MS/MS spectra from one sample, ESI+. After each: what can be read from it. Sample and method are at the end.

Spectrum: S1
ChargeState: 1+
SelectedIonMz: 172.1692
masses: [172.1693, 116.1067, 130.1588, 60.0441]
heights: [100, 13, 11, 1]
ann: ["C10H22NO+ precursor", "C6H14NO+", "C8H20N+", "C2H6NO+"]
ID: [M+H]+ of C10H21NO, probably N,N-Dibutylacetamide, CCCCN(CCCC)C(C)=O. Retention time: 781 s.
Structure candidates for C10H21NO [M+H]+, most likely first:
N,N-Dibutylacetamide, CCCCN(CCCC)C(C)=O: 71%
not listed: 29%

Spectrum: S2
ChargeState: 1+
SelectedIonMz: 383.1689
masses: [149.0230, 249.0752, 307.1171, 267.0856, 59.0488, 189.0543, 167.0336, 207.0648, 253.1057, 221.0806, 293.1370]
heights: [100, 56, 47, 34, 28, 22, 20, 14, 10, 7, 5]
ann: ["C8H5O3+", "C13H13O5+", "C16H19O6+", "C13H15O6+", "C3H7O+", "C11H9O3+", "C8H7O4+", "C11H11O4+", "C13H17O5+", "C12H13O4+", "C16H21O5+"]
ID: C19H27O8+; most likely C19H26O8 as [M+H]+. No structure assigned. Likely class: Benzene and substituted derivatives. Retention time: 794 s.

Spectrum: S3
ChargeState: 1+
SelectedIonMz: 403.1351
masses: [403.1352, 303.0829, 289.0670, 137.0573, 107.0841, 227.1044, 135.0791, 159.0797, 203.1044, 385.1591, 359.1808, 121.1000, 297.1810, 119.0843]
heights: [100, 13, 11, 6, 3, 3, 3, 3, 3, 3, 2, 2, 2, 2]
ann: ["C19H24NaO8+ precursor", "C14H16NaO6+", "C13H14NaO6+", "C6H10NaO2+", null, "C13H16NaO2+", "C9H11O+", "C11H11O+", "C11H16NaO2+", null, null, "C9H13+", null, "C9H11+"]
ID: Ion formula probably C19H24NaO8+. Retention time: 821 s.
Structure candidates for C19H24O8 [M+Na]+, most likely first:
3,15-Diacetyldeoxynivalenol, CC(=O)OCC12C(C=C(C)C(=O)C1O)OC1C(OC(C)=O)CC2(C)C12CO2: 6%
8-Oxodiacetoxyscirpenol, CC(=O)OCC12CC(=O)C(C)=CC1OC1C(O)C(OC(C)=O)C2(C)C12CO2: 6%
not listed: 88%

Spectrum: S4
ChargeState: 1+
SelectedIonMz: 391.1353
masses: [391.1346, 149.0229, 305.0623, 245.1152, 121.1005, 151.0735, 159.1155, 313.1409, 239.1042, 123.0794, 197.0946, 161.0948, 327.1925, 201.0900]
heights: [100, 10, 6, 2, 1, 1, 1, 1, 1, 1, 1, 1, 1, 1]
ann: ["C18H24NaO8+ precursor", "C8H5O3+", "C13H14NaO7+", null, "C9H13+", null, "C12H15+", "C17H22NaO4+", "C14H16NaO2+", "C8H11O+", "C14H13O+", "C11H13O+", null, "C13H13O2+"]
ID: Ion formula probably C18H24NaO8+. Retention time: 798 s.

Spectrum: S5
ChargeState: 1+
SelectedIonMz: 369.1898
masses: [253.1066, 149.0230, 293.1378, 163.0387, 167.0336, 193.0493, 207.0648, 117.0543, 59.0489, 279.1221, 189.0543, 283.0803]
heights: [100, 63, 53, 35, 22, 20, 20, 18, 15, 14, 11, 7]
ann: ["C13H17O5+", "C8H5O3+", "C16H21O5+", "C9H7O3+", "C8H7O4+", "C10H9O4+", "C11H11O4+", "C5H9O3+", "C3H7O+", "C15H19O5+", "C11H9O3+", "C13H15O7+"]
ID: C19H29O7+; most likely C19H28O7 as [M+H]+. No structure assigned. Retention time: 790 s.

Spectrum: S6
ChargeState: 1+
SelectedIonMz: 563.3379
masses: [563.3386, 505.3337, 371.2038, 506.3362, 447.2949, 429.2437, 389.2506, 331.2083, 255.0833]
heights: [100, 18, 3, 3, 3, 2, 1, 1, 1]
ann: ["C26H52NaO11+ precursor", "C24H50NaO9+", "C17H32NaO7+", null, "C23H43O8+", "C20H38NaO8+", "C18H38NaO7+", "C15H32NaO6+", null]
ID: C26H52NaO11+; most likely C26H52O11 as [M+Na]+. No structure assigned. Retention time: 807 s.
Structure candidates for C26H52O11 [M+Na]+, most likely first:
CC(O)COC(C)COC(C)COC(C)COC(C)COC(C)COC(C)COC(C)COCC(=O)O (in silico): 9%
CC(CO)OCC(C)OCC(C)OCC(C)OCC(C)OCC(C)OCC(C)OCC(C)OCC(=O)O (in silico): 6%
not listed: 85%

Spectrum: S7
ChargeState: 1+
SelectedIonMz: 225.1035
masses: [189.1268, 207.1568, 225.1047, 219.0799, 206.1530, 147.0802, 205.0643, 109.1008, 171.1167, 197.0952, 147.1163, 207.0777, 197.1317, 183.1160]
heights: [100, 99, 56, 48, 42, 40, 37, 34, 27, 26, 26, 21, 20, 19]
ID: Ion formula C13H18ClO+; adduct and structure open. A better scan would help confirm this. Retention time: 784 s.

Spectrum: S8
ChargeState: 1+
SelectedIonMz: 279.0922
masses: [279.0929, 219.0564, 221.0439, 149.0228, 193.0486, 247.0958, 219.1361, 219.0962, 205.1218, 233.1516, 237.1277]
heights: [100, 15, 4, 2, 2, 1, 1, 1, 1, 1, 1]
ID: Ion formula C18H16OP+; adduct and structure open. Retention time: 807 s.

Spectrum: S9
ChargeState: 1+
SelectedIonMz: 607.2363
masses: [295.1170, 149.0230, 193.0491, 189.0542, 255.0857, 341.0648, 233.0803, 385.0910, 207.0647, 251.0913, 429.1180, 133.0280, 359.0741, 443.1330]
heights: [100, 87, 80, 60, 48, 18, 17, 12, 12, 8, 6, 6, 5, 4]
ann: ["C15H19O6+", "C8H5O3+", "C10H9O4+", "C11H9O3+", "C12H15O6+", null, "C13H13O4+", null, "C11H11O4+", "C13H15O5+", null, "C8H5O2+", null, null]
ID: Ion formula probably C28H40NaO13+. A better scan would help confirm this. Retention time: 801 s.

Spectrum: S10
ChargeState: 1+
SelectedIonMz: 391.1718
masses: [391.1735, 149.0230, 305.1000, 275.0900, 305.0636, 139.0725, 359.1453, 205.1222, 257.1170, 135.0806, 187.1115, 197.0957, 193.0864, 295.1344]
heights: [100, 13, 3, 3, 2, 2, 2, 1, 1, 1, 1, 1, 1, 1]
ann: ["C19H28NaO7+ precursor", "C8H5O3+", null, null, null, "C6H12NaO2+", "C18H24NaO6+", "C13H17O2+", "C16H17O3+", "C9H11O+", "C13H15O+", "C14H13O+", null, null]
ID: Ion formula probably C19H28NaO7+. Retention time: 789 s.

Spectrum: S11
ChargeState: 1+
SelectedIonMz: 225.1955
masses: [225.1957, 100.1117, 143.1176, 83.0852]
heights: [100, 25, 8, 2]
ann: ["C13H25N2O+ precursor", "C6H14N+", "C7H15N2O+", "C6H11+"]
ID: [M+H]+ of C13H24N2O, probably Dicyclohexylurea, O=C(NC1CCCCC1)NC1CCCCC1. Likely class: Organic carbonic acids and derivatives. Retention time: 824 s.
Structure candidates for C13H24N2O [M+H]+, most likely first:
Dicyclohexylurea, O=C(NC1CCCCC1)NC1CCCCC1: 85%
not listed: 15%

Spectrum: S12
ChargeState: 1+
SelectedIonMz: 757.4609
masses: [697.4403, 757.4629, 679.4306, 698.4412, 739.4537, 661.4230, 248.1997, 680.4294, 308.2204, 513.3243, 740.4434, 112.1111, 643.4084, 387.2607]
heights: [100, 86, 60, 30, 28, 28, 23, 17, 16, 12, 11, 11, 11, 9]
ann: ["C40H61N2O8+", "C42H65N2O10+ precursor", "C40H59N2O7+", null, null, null, "C16H26NO+", null, "C18H30NO3+", null, null, "C7H14N+", "C40H55N2O5+", null]
ID: Ion formula probably C42H65N2O10+. A better scan would help confirm this. Retention time: 822 s.

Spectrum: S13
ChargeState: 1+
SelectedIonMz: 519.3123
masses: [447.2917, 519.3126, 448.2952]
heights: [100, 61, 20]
ann: ["C21H44NaO8+", "C24H48NaO10+ precursor", null]
ID: C24H48NaO10+; most likely C24H48O10 as [M+Na]+. No structure assigned. Likely class: Carboxylic acids and derivatives. Retention time: 787 s.
Structure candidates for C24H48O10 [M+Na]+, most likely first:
CC(O)COC(C)COC(C)COC(C)COC(C)COC(C)COC(C)COCCC(=O)O: 22%
CC(O)COC(C)COC(C)COC(C)COC(C)COC(C)COC(C)COC(C)C(=O)O (in silico): 4%
CCCCCCCOCCOCCOCCOCCOCCOCCOCCOCCC(=O)O: 3%
CC(CO)OCC(C)OCC(C)OCC(C)OCC(C)OCC(C)OCC(C)OCCC(=O)O (in silico): 3%
not listed: 68%

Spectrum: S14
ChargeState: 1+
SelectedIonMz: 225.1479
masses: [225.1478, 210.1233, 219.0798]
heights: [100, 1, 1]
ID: Ion formula probably C13H21O3+. A better scan would help confirm this. Retention time: 802 s.

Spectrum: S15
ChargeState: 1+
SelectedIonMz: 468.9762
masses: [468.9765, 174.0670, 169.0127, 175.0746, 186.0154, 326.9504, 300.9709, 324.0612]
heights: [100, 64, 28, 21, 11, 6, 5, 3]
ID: Unassigned. Retention time: 796 s.

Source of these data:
Source given for the study: environmental samples
Acquired on: Q Exactive
Preparation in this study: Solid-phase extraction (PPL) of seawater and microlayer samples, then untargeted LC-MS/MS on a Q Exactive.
Sample: extract: solid-phase extraction (PPL); setting: seaspray mesocosm; material: dissolved organic matter
Title: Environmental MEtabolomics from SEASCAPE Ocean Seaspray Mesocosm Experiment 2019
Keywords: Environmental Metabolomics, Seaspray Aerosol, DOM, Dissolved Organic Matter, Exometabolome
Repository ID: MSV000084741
